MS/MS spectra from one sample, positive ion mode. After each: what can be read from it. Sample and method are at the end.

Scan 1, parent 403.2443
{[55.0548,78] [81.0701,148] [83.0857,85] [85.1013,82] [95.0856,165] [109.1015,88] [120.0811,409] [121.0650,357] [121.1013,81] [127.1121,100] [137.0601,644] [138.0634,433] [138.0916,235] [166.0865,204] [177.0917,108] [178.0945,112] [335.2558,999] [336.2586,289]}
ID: By mass alone: 166.0865 C9H12NO2+, 138.0916 C8H12NO+, 137.0601 C8H9O2+, 127.1121 C8H15O+, 121.1013 C9H13+, 121.0650 C8H9O+, 120.0811 C8H10N+, 109.1015 C8H13+, 95.0856 C7H11+, 85.1013 C6H13+, 83.0857 C6H11+, 81.0701 C6H9+, 55.0548 C4H7+. RT 6.9 min.

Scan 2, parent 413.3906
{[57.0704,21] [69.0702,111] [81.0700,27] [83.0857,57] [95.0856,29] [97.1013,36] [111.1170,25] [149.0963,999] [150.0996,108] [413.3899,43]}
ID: By mass alone: 149.0963 C10H13O+, 83.0857 C6H11+, 69.0702 C5H9+. RT 6.9 min.

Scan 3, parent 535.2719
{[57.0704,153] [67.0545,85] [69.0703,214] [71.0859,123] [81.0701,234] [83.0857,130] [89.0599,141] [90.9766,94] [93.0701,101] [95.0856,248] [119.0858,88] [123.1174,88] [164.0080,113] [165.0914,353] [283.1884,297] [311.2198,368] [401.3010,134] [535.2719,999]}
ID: By mass alone: 165.0914 C10H13O2+, 123.1174 C9H15+, 119.0858 C9H11+, 95.0856 C7H11+, 93.0701 C7H9+, 89.0599 C4H9O2+, 83.0857 C6H11+, 81.0701 C6H9+, 71.0859 C5H11+, 69.0703 C5H9+, 67.0545 C5H7+, 57.0704 C4H9+. RT 6.9 min.

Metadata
Source: Homo sapiens
Acquired on: Q Exactive
Study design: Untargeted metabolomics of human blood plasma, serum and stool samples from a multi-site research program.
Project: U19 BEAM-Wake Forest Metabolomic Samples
